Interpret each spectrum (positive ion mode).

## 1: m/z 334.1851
95.0851 285 C7H11+
97.0642 999 C6H9O+
99.0438 848 C5H7O2+
101.0592 694 C5H9O2+
109.0644 392 C7H9O+
111.0440 240 C6H7O2+
111.0803 334 C7H11O+
113.0596 493 C6H9O2+
115.0757 396 C6H11O2+
123.0807 321 C8H11O+
127.0743 198 C7H11O2+
130.1129 159
131.0700 336 C6H11O3+
137.0959 206 C9H13O+
138.0894 263
157.0843 212
169.0852 454 C9H13O3+
215.1274 675 C11H19O4+
316.1888 344
316.2269 285
317.7887 213
Ion formula probably C15H28NO7+. The call may need more than this one scan. Retention 943 s.

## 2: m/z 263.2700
104.9920 88
132.1381 999 C7H18NO+
146.1535 20
245.1167 22
245.1531 45
245.1901 21
245.2252 22
Ion formula probably C14H35N2O2+. Retention 944 s.

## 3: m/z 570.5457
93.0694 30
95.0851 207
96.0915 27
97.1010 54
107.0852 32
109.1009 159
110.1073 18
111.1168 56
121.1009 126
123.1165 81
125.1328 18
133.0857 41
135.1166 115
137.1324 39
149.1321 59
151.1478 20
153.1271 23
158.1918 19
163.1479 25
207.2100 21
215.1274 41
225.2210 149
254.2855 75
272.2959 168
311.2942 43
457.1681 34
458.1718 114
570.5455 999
Fragments with one fitting formula: 163.1479 C12H19+, 153.1271 C10H17O+, 151.1478 C11H19+, 149.1321 C11H17+, 137.1324 C10H17+, 135.1166 C10H15+, 133.0857 C6H13O3+, 125.1328 C9H17+, 123.1165 C9H15+, 121.1009 C9H13+, 111.1168 C8H15+, 109.1009 C8H13+, 107.0852 C8H11+, 97.1010 C7H13+, 95.0851 C7H11+, 93.0694 C7H9+. Possible markers: 133.0857 (polyethylene glycol unit). Formula: undetermined. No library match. Retention 948 s.

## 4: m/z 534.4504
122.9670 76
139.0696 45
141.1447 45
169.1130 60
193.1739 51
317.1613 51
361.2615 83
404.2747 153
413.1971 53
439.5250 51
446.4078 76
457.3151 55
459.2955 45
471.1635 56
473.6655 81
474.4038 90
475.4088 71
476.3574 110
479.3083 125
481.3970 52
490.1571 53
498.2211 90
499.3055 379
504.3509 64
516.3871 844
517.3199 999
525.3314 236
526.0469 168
Ion formula probably C33H60NO4+. Much of the strong signal is not assigned to this ion. Retention 950 s.

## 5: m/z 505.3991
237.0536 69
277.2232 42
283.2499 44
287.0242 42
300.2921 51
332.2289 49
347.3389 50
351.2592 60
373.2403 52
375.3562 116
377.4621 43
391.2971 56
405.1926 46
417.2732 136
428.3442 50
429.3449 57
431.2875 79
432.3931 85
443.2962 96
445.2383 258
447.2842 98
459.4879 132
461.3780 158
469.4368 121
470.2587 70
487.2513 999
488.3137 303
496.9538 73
Ion formula probably C30H53N2O4+. This scan alone may not settle the call. Much of the strong signal is not assigned to this ion. Retention 953 s.

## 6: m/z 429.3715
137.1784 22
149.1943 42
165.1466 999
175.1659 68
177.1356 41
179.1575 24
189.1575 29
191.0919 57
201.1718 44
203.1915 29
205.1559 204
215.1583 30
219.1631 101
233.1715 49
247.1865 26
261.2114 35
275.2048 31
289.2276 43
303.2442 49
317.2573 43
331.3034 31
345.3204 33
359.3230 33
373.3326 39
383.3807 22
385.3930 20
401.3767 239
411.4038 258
Ion formula C29H49O2+; adduct and structure open. This scan alone may not settle the call. Much of the strong signal is not assigned to this ion. Retention 955 s.

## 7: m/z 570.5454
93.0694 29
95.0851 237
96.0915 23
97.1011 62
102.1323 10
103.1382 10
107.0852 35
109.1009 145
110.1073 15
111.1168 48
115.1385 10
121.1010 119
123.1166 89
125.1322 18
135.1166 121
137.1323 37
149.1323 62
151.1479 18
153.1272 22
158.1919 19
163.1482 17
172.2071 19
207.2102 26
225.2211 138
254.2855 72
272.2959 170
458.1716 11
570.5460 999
Fragments with one fitting formula: 163.1482 C12H19+, 153.1272 C10H17O+, 151.1479 C11H19+, 149.1323 C11H17+, 137.1323 C10H17+, 135.1166 C10H15+, 125.1322 C9H17+, 123.1166 C9H15+, 121.1010 C9H13+, 111.1168 C8H15+, 109.1009 C8H13+, 107.0852 C8H11+, 97.1011 C7H13+, 95.0851 C7H11+, 93.0694 C7H9+. Formula: undetermined. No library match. Retention 957 s.

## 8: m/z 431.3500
95.0850 46 C7H11+
109.1008 46 C8H13+
149.0958 77 C10H13O+
150.0990 50
151.0752 109 C9H11O2+
163.1115 115 C11H15O+
164.1148 73
165.0537 49 C9H9O3+
165.0907 999 C10H13O2+
166.0940 571
167.0699 733 C9H11O3+
167.0965 49
177.0906 107 C11H13O2+
178.0939 51
191.1065 115 C12H15O2+
192.1100 68
193.0855 110 C11H13O3+
203.1063 61 C13H15O2+
205.1220 131 C13H17O2+
206.1253 107
207.1009 140 C12H15O3+
219.1375 80 C14H19O2+
220.1411 92
221.1167 64 C13H17O3+
235.1321 48 C14H19O3+
311.2941 103 C20H39O2+
402.3445 105
412.3654 51
Ion formula probably C28H47O3+. This scan alone may not settle the call. Retention 958 s.
Structure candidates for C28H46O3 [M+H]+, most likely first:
  CC(=CCC1=C(O)C(C)=C(C)C(=O)C1=O)CCCC(C)CCCC(C)CCCC(C)C, p=0.21
  CC1=C(C)C2=C(CCC(C)(CCCC(C)CCCC(C)CCCC(C)C)O2)C(=O)C1=O, p=0.15
  not listed, p=0.64

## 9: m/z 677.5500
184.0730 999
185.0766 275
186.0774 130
Likely inorganic or metal-containing ion. This scan alone may not settle the call. Retention 958 s.

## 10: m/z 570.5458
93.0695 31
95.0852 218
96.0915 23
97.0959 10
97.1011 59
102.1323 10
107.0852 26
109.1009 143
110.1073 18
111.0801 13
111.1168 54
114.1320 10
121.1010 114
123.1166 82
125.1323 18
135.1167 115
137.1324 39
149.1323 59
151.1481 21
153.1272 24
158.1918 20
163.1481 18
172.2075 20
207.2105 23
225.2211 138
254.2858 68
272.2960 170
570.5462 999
Fragments with one fitting formula: 163.1481 C12H19+, 153.1272 C10H17O+, 151.1481 C11H19+, 149.1323 C11H17+, 137.1324 C10H17+, 135.1167 C10H15+, 125.1323 C9H17+, 123.1166 C9H15+, 121.1010 C9H13+, 111.1168 C8H15+, 111.0801 C7H11O+, 109.1009 C8H13+, 107.0852 C8H11+, 97.1011 C7H13+, 95.0852 C7H11+, 93.0695 C7H9+. Formula: undetermined. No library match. Retention 965 s.

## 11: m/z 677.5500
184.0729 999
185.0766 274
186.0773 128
Likely inorganic or metal-containing ion. This scan alone may not settle the call. Retention 966 s.

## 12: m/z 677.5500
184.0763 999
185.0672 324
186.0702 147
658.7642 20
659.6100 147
Likely inorganic or metal-containing ion. This scan alone may not settle the call. Retention 967 s.

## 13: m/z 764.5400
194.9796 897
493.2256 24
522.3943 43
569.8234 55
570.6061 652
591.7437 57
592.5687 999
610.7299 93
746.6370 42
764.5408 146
Ion formula probably C40H79NO10P+. This scan alone may not settle the call. Much of the strong signal is not assigned to this ion. Retention 971 s.

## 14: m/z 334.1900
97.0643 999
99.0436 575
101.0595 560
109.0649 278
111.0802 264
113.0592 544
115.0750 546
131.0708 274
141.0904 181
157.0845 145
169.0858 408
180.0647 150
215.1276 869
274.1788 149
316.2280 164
Fragments with one fitting formula: 169.0858 C9H13O3+, 115.0750 C6H11O2+, 113.0592 C6H9O2+, 111.0802 C7H11O+, 109.0649 C7H9O+, 101.0595 C5H9O2+, 99.0436 C5H7O2+. Formula: undetermined. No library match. Retention 971 s.

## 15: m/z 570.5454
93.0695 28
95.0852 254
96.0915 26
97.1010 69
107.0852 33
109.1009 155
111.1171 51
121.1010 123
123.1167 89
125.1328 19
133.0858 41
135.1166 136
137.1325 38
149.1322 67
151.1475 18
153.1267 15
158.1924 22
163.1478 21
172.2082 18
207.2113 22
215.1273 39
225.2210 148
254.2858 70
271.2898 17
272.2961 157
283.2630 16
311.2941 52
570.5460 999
Fragments with one fitting formula: 163.1478 C12H19+, 151.1475 C11H19+, 149.1322 C11H17+, 137.1325 C10H17+, 135.1166 C10H15+, 133.0858 C6H13O3+, 125.1328 C9H17+, 123.1167 C9H15+, 121.1010 C9H13+, 111.1171 C8H15+, 109.1009 C8H13+, 107.0852 C8H11+, 97.1010 C7H13+, 95.0852 C7H11+, 93.0695 C7H9+. Possible markers: 133.0858 (polyethylene glycol unit). Formula: undetermined. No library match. Retention 977 s.

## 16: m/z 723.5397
146.9818 169 C2H5NaO4P+
500.4823 34
518.4933 27
540.4749 999
541.4775 217
664.4675 319 C36H68NNaO6P+
665.4705 78
723.5422 24 C39H77N2NaO6P+ (precursor)
Tentatively the lipid SM 34:2;O2 (C39H77N2O6P, [M+Na]+). Retention 980 s.

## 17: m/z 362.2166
91.0536 143 C7H7+
93.0695 139 C7H9+
95.0492 154 C6H7O+
95.0847 231 C7H11+
97.0643 827 C6H9O+
99.0435 961 C5H7O2+
101.0592 454 C5H9O2+
107.0856 149 C8H11+
109.1012 255 C8H13+
111.0808 231 C7H11O+
113.0596 442 C6H9O2+
115.0749 296 C6H11O2+
121.1011 175 C9H13+
123.0805 451 C8H11O+
131.0701 173 C6H11O3+
132.1383 159
157.0853 184 C8H13O3+
162.9463 582
180.9575 430
184.0723 248 C9H12O4+•
228.0099 128
240.0299 871
243.1589 214 C13H23O4+
262.2522 999
263.2561 189
348.2651 126
353.2619 656
353.7603 225
Likely formula C17H28O7 ([M+NH4]+, ion C17H32NO7+). This scan alone may not settle the call. Retention 982 s.

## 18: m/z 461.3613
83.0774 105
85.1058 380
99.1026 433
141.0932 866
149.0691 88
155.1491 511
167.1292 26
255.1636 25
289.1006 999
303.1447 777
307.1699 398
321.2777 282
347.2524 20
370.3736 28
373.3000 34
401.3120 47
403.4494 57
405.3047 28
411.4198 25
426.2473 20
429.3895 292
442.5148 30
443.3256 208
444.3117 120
Ion formula C29H49O4+; adduct and structure open. This scan alone may not settle the call. Much of the strong signal is not assigned to this ion. Retention 989 s.

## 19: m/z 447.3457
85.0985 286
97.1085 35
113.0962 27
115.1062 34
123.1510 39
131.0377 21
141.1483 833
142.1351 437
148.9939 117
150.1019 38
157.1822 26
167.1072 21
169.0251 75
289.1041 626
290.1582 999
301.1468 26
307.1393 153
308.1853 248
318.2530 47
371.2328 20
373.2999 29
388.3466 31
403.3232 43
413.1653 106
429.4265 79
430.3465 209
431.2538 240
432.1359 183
Ion formula probably C28H47O4+. Much of the strong signal is not assigned to this ion. Retention 995 s.

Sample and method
Source: Homo sapiens
MS platform: LTQ Velos ETD
Study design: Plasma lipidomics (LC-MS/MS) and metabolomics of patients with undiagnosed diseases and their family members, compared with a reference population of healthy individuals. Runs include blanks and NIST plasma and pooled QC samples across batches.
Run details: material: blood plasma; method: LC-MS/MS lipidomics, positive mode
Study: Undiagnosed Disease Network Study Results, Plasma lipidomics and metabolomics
